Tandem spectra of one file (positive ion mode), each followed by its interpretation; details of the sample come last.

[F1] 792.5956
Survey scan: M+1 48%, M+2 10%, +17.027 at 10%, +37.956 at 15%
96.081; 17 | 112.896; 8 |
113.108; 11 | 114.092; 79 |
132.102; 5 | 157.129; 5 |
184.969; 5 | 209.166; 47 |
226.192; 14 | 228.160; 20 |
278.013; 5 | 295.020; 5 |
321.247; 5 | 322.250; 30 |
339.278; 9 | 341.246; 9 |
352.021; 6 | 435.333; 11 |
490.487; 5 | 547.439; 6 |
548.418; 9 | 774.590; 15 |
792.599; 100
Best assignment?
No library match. No formula scored well. Neutral losses: H2O to 774.590. Retention time: 167 s. CE 35.

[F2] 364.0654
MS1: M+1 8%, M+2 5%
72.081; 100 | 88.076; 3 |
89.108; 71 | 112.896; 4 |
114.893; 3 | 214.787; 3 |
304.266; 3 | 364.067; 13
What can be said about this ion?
Best ion formula, uncertain: C12H15KN5O6+. This ion alone may not settle the call. (p = 0.70). Retention time: 168 s. CE 35.

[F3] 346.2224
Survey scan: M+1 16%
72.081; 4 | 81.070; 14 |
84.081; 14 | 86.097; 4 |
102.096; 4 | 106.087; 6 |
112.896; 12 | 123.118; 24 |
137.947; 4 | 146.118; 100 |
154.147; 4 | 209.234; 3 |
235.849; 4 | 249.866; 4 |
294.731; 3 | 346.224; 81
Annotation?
Assigned ions: 146.118 C7H16NO2+, 123.118 C9H15+, 84.081 C5H10N+, 81.070 C6H9+. Likely formula C17H31NO6 ([M+H]+, ion C17H32NO6+). (p = 0.82). Retention time: 175 s. CE 35.
Structure candidates for C17H31NO6 [M+H]+, most likely first: CC(C)(O)CON1C(C)(C)CC(OC(=O)CCC(=O)O)CC1(C)C 30%; CC1(C)CC(OC(=O)CCC(=O)O)CC(C)(C)N1CCOCCO (in silico) 3%; not listed 67%

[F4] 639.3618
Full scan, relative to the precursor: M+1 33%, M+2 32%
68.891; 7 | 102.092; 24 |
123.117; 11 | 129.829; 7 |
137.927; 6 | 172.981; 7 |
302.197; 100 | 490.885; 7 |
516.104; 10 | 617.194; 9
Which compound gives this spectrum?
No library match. Ranked ion formulas (unconfirmed): C34H52N2NaO8+ 0.30. Retention time: 179 s. CE 35.

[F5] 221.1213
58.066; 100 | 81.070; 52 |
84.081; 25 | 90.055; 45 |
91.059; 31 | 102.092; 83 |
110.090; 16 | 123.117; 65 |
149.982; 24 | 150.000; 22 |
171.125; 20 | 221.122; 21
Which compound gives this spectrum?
[M+H]+ of C9H17NO5, probably pantothenic acid, CC(C)(CO)C(O)C(=O)NCCC(=O)O. The selected precursor is its M+1 isotope peak. (p = 0.81) The spectrum may be mixed. Retention time: 179 s. CE 35.

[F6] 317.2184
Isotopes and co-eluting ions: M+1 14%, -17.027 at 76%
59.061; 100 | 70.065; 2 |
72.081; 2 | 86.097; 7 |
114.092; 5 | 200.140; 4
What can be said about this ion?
Tentatively Ala-Pro-Ile, CCC(C)C(NC(=O)C1CCCN1C(=O)C(C)N)C(=O)O or a related isomer (C14H25N3O4, [M+NH4]+). This ion alone may not settle the call. (p = 0.51). Retention time: 182 s. CE 35.

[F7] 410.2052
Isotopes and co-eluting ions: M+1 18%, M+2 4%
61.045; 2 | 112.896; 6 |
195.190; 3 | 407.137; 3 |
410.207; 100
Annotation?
Best ion formula, uncertain: C18H33KN3O5+. This ion alone may not settle the call. Retention time: 183 s. CE 35.

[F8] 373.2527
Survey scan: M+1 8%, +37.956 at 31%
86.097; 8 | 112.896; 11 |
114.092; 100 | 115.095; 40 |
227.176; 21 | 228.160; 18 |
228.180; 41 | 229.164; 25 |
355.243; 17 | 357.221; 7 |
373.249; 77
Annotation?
Best ion formula, uncertain: C18H34N3O5+. The selected precursor is its M+1 isotope peak. (p = 0.74). Retention time: 184 s. CE 35.

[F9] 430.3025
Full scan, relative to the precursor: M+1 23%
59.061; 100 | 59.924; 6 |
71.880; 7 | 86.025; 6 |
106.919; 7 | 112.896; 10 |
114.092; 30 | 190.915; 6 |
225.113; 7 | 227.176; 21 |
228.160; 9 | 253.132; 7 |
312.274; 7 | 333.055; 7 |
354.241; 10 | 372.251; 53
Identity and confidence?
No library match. No formula scored well. Retention time: 184 s. CE 35.

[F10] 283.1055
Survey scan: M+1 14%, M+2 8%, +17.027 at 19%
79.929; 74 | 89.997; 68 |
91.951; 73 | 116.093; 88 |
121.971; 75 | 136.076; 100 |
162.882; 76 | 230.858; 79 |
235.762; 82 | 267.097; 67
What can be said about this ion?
The ion is C11H20KN2O4+. This ion alone may not settle the call. Some main peaks are unassigned, so the spectrum may be mixed. Retention time: 184 s. CE 35.

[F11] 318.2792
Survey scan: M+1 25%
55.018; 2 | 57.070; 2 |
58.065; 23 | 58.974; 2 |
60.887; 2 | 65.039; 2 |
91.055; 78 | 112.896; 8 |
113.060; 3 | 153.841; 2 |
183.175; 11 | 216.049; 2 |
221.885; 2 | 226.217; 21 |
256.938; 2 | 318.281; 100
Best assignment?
Fragments: 91.055 C7H7+, 58.065 C3H8N+. Likely formula C21H36NO ([M]+, ion C21H36NO+). Likely class: Benzene and substituted derivatives. (p = 0.89). Retention time: 185 s. CE 35.
Structure candidates for C21H36NO [M]+, most likely first: CC(=O)CCCCCCCCCC[N+](C)(C)Cc1ccccc1 (in silico) 7%; CCCCCCCCCC(=O)CC[N+](C)(C)Cc1ccccc1 (in silico) 4%; not listed 89%

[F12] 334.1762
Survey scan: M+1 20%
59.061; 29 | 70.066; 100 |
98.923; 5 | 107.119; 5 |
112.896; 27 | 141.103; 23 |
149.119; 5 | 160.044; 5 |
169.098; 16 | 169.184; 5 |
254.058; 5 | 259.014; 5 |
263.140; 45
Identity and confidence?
Fragment formulas: 263.140 C14H19N2O3+, 70.066 C4H8N+, 59.061 C2H7N2+. [M+H]+ of C17H23N3O4; probably Ala-Pro-Phe, CC(N)C(=O)N1CCCC1C(=O)NC(Cc1ccccc1)C(=O)O or a near isomer. (p = 0.70). Retention time: 186 s. CE 35.
Structure candidates for C17H23N3O4 [M+H]+, most likely first: Ala-Pro-Phe, CC(N)C(=O)N1CCCC1C(=O)NC(Cc1ccccc1)C(=O)O 70%; not listed 30%

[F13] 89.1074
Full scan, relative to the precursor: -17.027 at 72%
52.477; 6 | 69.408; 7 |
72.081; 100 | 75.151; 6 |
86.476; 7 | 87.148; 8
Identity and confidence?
[M+H]+ of C4H12N2, probably Putrescine, NCCCCN. A better scan would help confirm this. (p = 0.84). Retention time: 207 s. CE 35.
Structure candidates for C4H12N2 [M+H]+, most likely first: Putrescine, NCCCCN 84%; not listed 16%

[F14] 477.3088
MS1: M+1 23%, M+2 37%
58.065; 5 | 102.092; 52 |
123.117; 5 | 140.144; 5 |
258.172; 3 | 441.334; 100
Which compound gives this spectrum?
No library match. Ranked ion formulas (unconfirmed): C24H46ClN2O5+ 0.16. Neutral losses: HCl to 441.334. Retention time: 208 s. CE 35.

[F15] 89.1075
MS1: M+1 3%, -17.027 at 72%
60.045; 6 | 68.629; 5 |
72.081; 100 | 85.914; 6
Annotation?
Likely formula C4H12N2 ([M+H]+, ion C4H13N2+). (p = 0.86). Retention time: 230 s. CE 35.
Structure candidates for C4H12N2 [M+H]+, most likely first: Putrescine, NCCCCN 30%; 1,1-Dimethylethylenediamine, CN(C)CCN 5%; N-Ethylethylenediamine, CCNCCN 4%; not listed 61%

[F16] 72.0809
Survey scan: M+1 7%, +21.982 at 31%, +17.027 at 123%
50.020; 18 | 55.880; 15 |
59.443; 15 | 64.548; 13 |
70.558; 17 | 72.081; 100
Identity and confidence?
The ion is C4H10N+. This ion alone may not settle the call. Retention time: 237 s. CE 35.

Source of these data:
Species: Vibrio cholerae
MS platform: Thermo Fusion Orbitrap
Material: bacterial cells
Method: hilic pos
Strain: N16961 background
This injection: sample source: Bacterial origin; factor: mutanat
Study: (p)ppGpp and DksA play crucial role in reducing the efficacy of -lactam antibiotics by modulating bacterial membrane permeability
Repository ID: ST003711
